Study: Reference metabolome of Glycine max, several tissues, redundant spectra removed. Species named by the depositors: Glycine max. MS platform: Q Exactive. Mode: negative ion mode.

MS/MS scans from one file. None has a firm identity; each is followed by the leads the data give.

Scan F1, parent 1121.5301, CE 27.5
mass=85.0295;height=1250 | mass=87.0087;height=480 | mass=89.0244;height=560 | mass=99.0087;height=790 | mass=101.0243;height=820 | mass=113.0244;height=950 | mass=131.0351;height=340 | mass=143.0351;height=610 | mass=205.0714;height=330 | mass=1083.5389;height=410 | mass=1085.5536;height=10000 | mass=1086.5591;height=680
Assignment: Losses from the precursor: HCl to 1085.5536. Fragments with one fitting formula: 113.0244 C5H5O3-, 101.0243 C4H5O3-, 85.0295 C4H5O2-. No formula scored well. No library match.

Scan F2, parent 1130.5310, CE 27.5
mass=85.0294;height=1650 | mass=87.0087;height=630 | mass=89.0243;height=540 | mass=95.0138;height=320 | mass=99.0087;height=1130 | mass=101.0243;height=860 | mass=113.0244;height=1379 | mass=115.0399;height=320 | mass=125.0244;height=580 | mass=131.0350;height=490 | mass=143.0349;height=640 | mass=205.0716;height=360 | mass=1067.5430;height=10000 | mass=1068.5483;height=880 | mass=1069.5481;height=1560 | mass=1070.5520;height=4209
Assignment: Fragments with one fitting formula: 113.0244 C5H5O3-, 99.0087 C4H3O3-, 85.0294 C4H5O2-. No formula scored well. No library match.

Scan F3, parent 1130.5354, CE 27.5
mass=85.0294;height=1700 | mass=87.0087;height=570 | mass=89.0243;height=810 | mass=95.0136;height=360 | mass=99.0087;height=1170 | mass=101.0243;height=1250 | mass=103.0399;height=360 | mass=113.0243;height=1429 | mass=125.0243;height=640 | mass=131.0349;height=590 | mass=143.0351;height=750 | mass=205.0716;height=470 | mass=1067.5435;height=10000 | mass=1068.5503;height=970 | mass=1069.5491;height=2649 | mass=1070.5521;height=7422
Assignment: Fragments with one fitting formula: 113.0243 C5H5O3-, 101.0243 C4H5O3-, 85.0294 C4H5O2-. No formula scored well. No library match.

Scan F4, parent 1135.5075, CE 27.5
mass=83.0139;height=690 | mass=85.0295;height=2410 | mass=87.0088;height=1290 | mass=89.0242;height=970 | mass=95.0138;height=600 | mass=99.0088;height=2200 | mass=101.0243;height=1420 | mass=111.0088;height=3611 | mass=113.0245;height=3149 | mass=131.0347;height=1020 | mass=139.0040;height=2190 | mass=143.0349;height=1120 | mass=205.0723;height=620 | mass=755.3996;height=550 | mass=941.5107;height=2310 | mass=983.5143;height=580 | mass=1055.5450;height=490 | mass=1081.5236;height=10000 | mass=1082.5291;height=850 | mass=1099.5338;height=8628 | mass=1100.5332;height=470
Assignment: Assigned ions: 1099.5338 C54H83O23-, 1081.5236 C54H81O22-, 113.0245 C5H5O3-, 111.0088 C5H3O3-, 99.0088 C4H3O3-, 85.0295 C4H5O2-. Likely formula C54H84O23 ([M+Cl]-, ion C54H84ClO23-).

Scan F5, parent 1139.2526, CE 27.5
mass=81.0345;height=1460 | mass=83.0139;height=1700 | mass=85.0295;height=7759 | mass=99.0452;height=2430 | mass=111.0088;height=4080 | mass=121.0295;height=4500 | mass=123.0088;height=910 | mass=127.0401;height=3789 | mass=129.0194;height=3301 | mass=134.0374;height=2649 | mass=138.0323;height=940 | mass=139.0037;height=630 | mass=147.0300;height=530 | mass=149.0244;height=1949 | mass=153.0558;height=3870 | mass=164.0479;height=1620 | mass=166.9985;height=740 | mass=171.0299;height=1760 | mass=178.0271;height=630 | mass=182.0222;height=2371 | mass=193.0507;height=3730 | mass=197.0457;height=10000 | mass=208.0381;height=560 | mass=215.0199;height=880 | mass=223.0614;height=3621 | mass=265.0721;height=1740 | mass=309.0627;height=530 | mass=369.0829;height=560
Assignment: Fragments with one fitting formula: 153.0558 C8H9O3-, 111.0088 C5H3O3-, 85.0295 C4H5O2-. No formula scored well. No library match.

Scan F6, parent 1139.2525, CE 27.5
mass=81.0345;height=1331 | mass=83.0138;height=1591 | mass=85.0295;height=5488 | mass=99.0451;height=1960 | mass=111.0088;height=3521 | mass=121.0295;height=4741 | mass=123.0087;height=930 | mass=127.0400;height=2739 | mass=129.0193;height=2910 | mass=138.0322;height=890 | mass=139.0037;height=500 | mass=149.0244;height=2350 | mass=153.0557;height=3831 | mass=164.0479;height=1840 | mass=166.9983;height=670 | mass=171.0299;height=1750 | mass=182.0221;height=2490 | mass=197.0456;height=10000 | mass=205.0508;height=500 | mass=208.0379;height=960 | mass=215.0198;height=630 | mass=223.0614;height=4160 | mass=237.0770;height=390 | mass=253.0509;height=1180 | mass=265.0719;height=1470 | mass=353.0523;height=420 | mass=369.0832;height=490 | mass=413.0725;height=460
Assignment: Fragments with one fitting formula: 153.0557 C8H9O3-, 111.0088 C5H3O3-, 85.0295 C4H5O2-. No formula scored well. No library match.

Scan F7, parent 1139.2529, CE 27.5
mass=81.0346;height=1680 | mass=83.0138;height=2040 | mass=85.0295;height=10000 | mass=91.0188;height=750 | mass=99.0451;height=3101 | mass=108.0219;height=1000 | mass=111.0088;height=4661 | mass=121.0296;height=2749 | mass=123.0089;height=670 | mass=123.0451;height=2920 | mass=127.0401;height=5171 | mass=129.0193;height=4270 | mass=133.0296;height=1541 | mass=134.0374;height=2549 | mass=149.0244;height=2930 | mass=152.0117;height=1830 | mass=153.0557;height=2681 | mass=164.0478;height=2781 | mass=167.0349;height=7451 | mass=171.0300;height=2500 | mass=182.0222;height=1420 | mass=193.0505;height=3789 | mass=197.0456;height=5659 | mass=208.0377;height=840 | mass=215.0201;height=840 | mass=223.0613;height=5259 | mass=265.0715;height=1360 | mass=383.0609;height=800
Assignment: Fragments with one fitting formula: 127.0401 C6H7O3-, 111.0088 C5H3O3-, 85.0295 C4H5O2-. No formula scored well. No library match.

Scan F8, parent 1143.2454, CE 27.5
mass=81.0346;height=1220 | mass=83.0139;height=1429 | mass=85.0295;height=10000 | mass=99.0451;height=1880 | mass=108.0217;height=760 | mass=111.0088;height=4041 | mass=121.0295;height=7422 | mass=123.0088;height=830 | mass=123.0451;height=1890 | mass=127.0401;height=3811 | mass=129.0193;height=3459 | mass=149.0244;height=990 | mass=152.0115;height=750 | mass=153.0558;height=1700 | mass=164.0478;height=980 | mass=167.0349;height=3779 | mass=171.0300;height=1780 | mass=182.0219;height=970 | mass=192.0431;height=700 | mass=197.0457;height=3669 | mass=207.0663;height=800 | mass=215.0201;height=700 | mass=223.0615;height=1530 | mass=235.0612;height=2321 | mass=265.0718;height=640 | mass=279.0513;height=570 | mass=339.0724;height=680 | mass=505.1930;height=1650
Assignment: Fragments with one fitting formula: 127.0401 C6H7O3-, 111.0088 C5H3O3-, 85.0295 C4H5O2-. No formula scored well. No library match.

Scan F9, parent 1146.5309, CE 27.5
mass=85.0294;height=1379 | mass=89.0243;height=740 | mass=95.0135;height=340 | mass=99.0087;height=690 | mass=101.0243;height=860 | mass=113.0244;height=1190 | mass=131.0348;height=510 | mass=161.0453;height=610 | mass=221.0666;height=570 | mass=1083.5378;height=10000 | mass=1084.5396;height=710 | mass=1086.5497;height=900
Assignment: Fragments with one fitting formula: 113.0244 C5H5O3-, 101.0243 C4H5O3-, 85.0294 C4H5O2-. No formula scored well. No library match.

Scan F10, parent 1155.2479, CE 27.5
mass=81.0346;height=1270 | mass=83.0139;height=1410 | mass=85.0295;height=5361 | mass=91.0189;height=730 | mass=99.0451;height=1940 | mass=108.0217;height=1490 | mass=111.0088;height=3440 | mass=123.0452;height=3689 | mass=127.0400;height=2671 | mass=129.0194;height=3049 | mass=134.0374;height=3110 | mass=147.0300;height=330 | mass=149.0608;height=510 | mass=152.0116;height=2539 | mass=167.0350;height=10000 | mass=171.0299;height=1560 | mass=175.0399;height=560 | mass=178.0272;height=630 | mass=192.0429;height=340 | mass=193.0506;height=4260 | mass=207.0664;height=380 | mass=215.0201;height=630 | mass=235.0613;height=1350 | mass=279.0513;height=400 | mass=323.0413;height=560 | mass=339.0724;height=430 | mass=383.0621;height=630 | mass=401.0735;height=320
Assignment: Fragments with one fitting formula: 123.0452 C7H7O2-, 111.0088 C5H3O3-, 85.0295 C4H5O2-. No formula scored well. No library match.

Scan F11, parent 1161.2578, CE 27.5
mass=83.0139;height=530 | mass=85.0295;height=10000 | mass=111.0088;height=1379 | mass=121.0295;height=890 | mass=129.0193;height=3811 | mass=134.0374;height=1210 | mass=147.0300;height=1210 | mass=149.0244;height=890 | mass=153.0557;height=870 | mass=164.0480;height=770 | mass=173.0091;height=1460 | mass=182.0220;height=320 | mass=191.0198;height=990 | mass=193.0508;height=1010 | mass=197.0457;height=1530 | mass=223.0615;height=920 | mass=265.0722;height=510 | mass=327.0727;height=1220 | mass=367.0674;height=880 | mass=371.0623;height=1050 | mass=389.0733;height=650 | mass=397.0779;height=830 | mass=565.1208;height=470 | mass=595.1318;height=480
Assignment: Fragments with one fitting formula: 173.0091 C6H5O6-, 129.0193 C5H5O4-, 85.0295 C4H5O2-. No formula scored well. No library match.

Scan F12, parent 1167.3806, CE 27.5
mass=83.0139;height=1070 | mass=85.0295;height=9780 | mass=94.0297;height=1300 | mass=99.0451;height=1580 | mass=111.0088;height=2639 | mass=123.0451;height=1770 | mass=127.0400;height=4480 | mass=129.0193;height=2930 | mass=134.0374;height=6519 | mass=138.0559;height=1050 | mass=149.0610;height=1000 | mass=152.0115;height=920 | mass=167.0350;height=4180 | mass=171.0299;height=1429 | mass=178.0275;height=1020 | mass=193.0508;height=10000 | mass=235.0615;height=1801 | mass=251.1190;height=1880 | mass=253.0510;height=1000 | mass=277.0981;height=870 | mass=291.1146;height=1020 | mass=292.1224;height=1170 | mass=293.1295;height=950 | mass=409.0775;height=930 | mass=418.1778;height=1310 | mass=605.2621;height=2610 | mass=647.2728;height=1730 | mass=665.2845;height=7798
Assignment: Fragments with one fitting formula: 129.0193 C5H5O4-, 127.0400 C6H7O3-, 85.0295 C4H5O2-. No formula scored well. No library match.

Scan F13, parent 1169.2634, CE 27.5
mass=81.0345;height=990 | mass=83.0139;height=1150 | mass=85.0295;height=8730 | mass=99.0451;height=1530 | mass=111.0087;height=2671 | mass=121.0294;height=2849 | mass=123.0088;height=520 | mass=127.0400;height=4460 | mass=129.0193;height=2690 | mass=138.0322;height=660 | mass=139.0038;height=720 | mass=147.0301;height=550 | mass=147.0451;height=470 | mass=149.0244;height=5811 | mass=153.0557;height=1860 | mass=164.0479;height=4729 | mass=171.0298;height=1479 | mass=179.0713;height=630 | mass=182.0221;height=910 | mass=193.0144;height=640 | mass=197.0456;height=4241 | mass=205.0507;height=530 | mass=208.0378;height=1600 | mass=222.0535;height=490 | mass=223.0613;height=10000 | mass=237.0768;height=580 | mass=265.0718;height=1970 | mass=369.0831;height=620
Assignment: Fragments with one fitting formula: 129.0193 C5H5O4-, 127.0400 C6H7O3-, 85.0295 C4H5O2-. No formula scored well. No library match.

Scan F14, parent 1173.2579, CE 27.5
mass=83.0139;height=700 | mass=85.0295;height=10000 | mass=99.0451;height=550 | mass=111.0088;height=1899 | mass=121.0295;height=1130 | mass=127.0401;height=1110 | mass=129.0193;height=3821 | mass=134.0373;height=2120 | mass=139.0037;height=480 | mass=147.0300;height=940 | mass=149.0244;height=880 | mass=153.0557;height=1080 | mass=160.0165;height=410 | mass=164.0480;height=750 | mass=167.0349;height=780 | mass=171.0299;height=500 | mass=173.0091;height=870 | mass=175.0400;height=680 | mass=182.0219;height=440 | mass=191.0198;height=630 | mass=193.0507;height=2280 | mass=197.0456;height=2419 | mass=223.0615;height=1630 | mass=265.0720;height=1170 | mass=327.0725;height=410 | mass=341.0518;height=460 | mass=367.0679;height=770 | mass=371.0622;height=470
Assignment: Fragments with one fitting formula: 129.0193 C5H5O4-, 111.0088 C5H3O3-, 85.0295 C4H5O2-. No formula scored well. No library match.

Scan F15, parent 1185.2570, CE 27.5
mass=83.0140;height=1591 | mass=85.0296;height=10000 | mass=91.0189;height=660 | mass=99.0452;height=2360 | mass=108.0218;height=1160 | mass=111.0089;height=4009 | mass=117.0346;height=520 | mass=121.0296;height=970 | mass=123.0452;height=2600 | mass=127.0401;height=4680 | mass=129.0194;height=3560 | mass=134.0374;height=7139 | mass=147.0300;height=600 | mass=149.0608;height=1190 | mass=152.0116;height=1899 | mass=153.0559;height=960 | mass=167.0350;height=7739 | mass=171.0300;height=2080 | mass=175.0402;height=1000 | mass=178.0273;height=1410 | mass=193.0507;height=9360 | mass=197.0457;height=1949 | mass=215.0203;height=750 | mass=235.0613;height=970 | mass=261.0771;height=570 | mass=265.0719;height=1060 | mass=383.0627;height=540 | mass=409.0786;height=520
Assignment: Fragments with one fitting formula: 127.0401 C6H7O3-, 111.0089 C5H3O3-, 85.0296 C4H5O2-. No formula scored well. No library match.

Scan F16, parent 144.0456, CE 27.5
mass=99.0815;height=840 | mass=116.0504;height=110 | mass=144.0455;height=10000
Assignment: Losses from the precursor: CO to 116.0504. Likely formula C9H7NO ([M-H]-, ion C9H6NO-).

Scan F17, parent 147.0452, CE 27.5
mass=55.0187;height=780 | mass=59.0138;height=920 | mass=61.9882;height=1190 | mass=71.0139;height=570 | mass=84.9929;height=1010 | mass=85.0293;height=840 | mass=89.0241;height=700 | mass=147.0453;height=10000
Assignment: Main product ions: 71.0139 C3H3O2-, 59.0138 C2H3O2-, 55.0187 C3H3O-. Ion formula C9H7O2-; adduct and structure open.

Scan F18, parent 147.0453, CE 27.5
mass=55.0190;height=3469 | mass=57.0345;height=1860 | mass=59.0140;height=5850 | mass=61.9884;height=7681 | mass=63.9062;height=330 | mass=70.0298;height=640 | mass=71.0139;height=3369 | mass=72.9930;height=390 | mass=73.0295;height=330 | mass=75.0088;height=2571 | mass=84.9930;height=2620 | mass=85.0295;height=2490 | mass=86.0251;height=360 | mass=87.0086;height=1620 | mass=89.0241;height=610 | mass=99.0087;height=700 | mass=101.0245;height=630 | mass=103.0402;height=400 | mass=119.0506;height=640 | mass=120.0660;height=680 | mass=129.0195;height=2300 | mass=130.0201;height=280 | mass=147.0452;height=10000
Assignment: Ion formula C9H7O2-; adduct and structure open.

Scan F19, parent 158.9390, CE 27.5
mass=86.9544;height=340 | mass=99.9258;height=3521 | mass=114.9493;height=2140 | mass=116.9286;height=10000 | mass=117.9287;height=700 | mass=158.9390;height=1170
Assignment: Reads as inorganic or metal-containing ion.
